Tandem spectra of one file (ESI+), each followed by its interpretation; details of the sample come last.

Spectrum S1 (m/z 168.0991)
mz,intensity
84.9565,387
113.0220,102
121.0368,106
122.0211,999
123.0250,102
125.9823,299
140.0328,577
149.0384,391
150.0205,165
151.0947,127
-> Ion formula probably C7H15NNaO2+. This ion alone may not settle the call. Elutes at 1.1 min.

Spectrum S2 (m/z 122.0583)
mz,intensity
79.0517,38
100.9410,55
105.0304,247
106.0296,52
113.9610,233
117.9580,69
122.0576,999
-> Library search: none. No confident formula. Neutral losses: NH3 to 105.0304, HNCO to 79.0517. Elutes at 1.5 min.

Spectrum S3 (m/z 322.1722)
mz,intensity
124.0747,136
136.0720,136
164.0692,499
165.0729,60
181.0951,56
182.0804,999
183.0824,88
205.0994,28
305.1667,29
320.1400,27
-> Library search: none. No confident formula. Elutes at 2.0 min.

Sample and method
Species: Homo sapiens
Instrument: maXis impact HD
This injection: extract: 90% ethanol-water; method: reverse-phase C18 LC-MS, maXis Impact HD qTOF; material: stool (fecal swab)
Study: American Gut Phase 1 - Metabolomics
Accession: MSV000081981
